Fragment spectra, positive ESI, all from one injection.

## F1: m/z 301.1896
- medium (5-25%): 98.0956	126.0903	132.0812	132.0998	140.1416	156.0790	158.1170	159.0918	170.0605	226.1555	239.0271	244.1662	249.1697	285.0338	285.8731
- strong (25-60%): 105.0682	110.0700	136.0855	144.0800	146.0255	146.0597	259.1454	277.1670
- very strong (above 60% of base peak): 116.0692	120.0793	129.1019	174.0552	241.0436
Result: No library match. Tentative formulas, best first: C18H25N2O2+ (score 0.52, explains 76%). If right, neutral C18H24N2O2, [M+H]+. Assuming C18H25N2O2+: peaks explained: 244.1662 C16H22NO+, 226.1555 C16H20N+, 174.0552 C10H8NO2+, 170.0605 C11H8NO+, 159.0918 C10H11N2+, 158.1170 C8H16NO2+, 156.0790 C11H10N+, 146.0597 C9H8NO+, 144.0800 C10H10N+, 140.1416 C9H18N+, 132.0998 C6H14NO2+, 132.0812 C9H10N+, 126.0903 C7H12NO+, 116.0692 C5H10NO2+, 105.0682 C8H9+, 98.0956 C6H12N+. Losses from the precursor: C2H5NO2 to 226.1555. RT 5.0 min.

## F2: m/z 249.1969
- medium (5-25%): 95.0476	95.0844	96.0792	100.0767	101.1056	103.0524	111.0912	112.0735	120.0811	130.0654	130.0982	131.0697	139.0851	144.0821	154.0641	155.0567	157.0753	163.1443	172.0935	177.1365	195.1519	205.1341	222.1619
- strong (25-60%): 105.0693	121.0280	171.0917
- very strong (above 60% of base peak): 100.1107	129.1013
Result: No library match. Formula: undetermined. By mass alone: 101.1056 C5H13N2+, 100.1107 C6H14N+, 100.0767 C5H10NO+. RT 5.7 min.

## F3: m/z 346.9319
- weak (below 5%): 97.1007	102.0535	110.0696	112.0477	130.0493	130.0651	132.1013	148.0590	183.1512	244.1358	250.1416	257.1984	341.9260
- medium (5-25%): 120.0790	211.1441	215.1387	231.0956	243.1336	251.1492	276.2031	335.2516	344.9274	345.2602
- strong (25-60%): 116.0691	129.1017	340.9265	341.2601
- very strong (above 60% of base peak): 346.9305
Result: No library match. Formula: undetermined. By mass alone: 116.0691 C5H10NO2+, 102.0535 C4H8NO2+, 97.1007 C7H13+. RT 5.0 min.

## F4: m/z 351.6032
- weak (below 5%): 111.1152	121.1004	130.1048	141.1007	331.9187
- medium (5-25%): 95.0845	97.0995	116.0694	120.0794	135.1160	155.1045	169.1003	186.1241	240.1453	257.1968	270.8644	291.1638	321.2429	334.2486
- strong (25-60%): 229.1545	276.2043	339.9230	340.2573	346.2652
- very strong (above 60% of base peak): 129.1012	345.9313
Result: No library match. Formula: undetermined. By mass alone: 116.0694 C5H10NO2+, 97.0995 C7H13+. RT 5.4 min.

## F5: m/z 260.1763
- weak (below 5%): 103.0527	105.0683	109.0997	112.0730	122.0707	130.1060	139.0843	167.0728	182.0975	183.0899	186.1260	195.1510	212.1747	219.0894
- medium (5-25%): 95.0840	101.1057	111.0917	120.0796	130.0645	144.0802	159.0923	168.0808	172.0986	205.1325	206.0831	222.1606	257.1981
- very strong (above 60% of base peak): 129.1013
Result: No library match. Formula: undetermined. By mass alone: 111.0917 C6H11N2+, 101.1057 C5H13N2+. RT 5.0 min.

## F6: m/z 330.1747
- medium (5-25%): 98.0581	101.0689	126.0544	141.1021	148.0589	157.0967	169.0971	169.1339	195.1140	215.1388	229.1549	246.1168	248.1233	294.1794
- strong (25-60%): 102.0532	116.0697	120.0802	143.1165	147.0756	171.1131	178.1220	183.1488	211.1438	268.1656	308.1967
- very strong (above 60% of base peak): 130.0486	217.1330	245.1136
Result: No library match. Formula: undetermined. By mass alone: 116.0697 C5H10NO2+, 102.0532 C4H8NO2+, 101.0689 C4H9N2O+. RT 4.8 min.

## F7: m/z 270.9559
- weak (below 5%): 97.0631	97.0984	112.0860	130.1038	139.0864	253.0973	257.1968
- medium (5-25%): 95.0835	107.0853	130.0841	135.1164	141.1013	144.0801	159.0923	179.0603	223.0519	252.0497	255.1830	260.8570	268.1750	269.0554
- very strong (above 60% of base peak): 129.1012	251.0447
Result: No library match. Formula: undetermined. RT 5.6 min.

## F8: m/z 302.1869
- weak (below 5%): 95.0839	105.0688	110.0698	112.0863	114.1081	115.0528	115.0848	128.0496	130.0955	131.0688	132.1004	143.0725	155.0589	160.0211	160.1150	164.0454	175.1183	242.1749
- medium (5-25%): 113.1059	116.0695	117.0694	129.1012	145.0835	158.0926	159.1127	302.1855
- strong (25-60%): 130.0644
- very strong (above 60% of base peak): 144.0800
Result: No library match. Tentative formulas, best first: C15H29NO3P+ (score 0.27, explains 69%). By mass alone: 116.0695 C5H10NO2+, 113.1059 C6H13N2+. RT 5.7 min.

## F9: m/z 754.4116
- weak (below 5%): 126.0542 [C6H8NO2+]	171.1124	173.1284	181.0968	195.1131	244.1296	249.1266	280.1656	298.1749	308.1959	367.2337	377.2185	413.2388	605.3643
- medium (5-25%): 183.1490 [C10H19N2O+]	199.1077 [C9H15N2O3+]	201.1228 [C9H17N2O3+]	211.1438 [C11H19N2O2+]	212.1027	229.1542	296.1602	395.2283	440.2491	447.2265	546.2806
- strong (25-60%): 545.2822	754.4133 [C35H60N7O9S+ precursor]
- very strong (above 60% of base peak): 544.2788
Result: C35H60N7O9S+; most likely C35H59N7O9S as [M+H]+. No structure assigned. RT 5.1 min.
Structure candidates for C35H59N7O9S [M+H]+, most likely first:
  CCC(C)C(NC(=O)C1CCCN1)C(=O)N1CCCC1C(=O)N1CCCC1C(=O)NC(C(=O)NC(C(=O)NC(CCSC)C(=O)O)C(C)C)C(C)O (in silico), p=0.11
  none of these, p=0.89

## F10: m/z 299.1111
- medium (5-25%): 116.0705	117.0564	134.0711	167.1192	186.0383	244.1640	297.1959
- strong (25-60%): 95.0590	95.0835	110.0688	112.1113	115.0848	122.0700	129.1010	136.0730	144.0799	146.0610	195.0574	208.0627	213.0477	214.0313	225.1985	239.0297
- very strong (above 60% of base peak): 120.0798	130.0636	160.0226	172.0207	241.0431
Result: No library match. Formula: undetermined. By mass alone: 116.0705 C5H10NO2+, 115.0848 C5H11N2O+, 112.1113 C7H14N+. RT 5.3 min.

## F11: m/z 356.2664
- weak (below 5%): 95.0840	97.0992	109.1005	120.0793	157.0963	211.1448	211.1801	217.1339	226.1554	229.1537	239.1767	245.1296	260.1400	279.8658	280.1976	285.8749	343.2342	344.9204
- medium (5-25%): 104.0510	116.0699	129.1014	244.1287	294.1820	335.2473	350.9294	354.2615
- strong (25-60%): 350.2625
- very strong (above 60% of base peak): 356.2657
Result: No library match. Formula: undetermined. By mass alone: 116.0699 C5H10NO2+, 97.0992 C7H13+. RT 5.1 min.

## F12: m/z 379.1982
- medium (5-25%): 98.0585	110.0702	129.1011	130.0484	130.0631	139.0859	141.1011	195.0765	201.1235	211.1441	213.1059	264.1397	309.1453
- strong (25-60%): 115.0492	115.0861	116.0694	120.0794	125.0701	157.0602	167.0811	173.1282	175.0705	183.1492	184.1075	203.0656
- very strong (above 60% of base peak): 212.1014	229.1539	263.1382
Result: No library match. Formula: undetermined. By mass alone: 116.0694 C5H10NO2+, 115.0861 C5H11N2O+. RT 4.9 min.

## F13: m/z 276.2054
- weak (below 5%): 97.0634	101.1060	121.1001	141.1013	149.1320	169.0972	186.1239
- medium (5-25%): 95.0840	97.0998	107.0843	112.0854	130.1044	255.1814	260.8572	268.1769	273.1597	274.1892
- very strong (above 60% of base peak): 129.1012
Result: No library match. Tentative formulas, best first: C16H26N3O+ (score 0.38, explains 65%). By mass alone: 97.0998 C7H13+. RT 5.7 min.

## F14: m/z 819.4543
- weak (below 5%): 183.1484	197.1285	211.1448	217.1181	244.1285	268.1635	268.2024	296.1964	312.1917	410.2110	480.2821	500.2665	510.2805
- medium (5-25%): 116.0692 [C5H10NO2+]	169.1335 [C9H17N2O+]	214.1259	229.1541 [C11H21N2O3+]	230.1127	310.1396	326.2076	360.1932	381.2137	409.2082	508.2758	509.2795	607.3434	608.3471
- very strong (above 60% of base peak): 213.1231 [C10H17N2O3+]
Result: Ion formula probably C39H63N8O11+. RT 5.3 min.

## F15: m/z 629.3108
- medium (5-25%): 127.0853 [C6H11N2O+]	129.1011	132.0998 [C6H14NO2+]	141.1011 [C7H13N2O+]	147.0748 [C5H11N2O3+]	169.0976 [C8H13N2O2+]	183.1493 [C10H19N2O+]	187.0714	187.1074 [C8H15N2O3+]	211.1436 [C11H19N2O2+]	213.1222 [C10H17N2O3+]	217.1183	227.1029	229.0974	229.1537 [C11H21N2O3+]	230.1134	243.1333	244.1294	245.1144	256.1288	261.1441	316.1515	416.2218	629.3099 [C27H45N6O11+ precursor]
- strong (25-60%): 155.0808 [C7H11N2O2+]	284.1232	314.1708
- very strong (above 60% of base peak): 415.2183
Result: C27H45N6O11+; most likely C27H44N6O11 as [M+H]+. No structure assigned. RT 4.6 min.

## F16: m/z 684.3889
- weak (below 5%): 102.0538 [C4H8NO2+]	110.0700 [C5H8N3+]	129.1024	147.0760 [C5H11N2O3+]	197.1293	213.1210 [C10H17N2O3+]	217.1187	344.1634
- medium (5-25%): 183.1492 [C10H19N2O+]	211.1442	213.0856	215.1385 [C10H19N2O3+]	229.1542	231.1161	244.1326	245.1136	326.2076	329.1823	341.1826	351.2043	357.2194	455.2487 [C21H35N4O7+]	455.2838	488.2475	684.3890 [C31H54N7O10+ precursor]
- strong (25-60%): 243.1330	356.2182
- very strong (above 60% of base peak): 230.1136
Result: C31H54N7O10+; most likely C31H53N7O10 as [M+H]+. No structure assigned. Class: Carboxylic acids and derivatives. RT 4.9 min.

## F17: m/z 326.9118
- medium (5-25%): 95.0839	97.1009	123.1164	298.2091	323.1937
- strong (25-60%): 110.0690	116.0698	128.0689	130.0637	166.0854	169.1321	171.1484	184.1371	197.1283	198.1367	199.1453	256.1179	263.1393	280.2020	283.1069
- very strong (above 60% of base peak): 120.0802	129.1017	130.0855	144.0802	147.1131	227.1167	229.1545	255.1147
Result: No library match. Formula: undetermined. By mass alone: 123.1164 C9H15+, 116.0698 C5H10NO2+, 97.1009 C7H13+. RT 5.7 min.

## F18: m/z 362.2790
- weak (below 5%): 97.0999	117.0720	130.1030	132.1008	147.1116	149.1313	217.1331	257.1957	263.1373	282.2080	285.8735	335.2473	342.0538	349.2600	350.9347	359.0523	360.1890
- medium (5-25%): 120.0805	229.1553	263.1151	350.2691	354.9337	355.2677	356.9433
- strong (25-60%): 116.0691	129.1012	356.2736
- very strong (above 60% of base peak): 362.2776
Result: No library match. Formula: undetermined. By mass alone: 116.0691 C5H10NO2+, 97.0999 C7H13+. RT 5.6 min.

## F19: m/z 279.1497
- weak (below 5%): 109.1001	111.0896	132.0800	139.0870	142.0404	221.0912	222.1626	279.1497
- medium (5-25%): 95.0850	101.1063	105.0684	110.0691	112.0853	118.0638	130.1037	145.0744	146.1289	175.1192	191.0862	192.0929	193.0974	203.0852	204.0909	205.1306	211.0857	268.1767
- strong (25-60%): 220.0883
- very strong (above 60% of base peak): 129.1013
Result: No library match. Tentative formulas, best first: C18H19N2O+ (score 0.19, explains 75%). By mass alone: 146.1289 C6H16N3O+, 101.1063 C5H13N2+. RT 5.7 min.

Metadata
Organism or sample type: Photorhabdus or Xenorhabdus
Instrument: impact
Preparation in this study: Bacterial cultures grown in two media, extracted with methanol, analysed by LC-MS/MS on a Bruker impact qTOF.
Method: Bruker impact qTOF LC-MS/MS
Material: bacterial culture extract
Extract: methanol
Study: PhotoXeno Thai screen
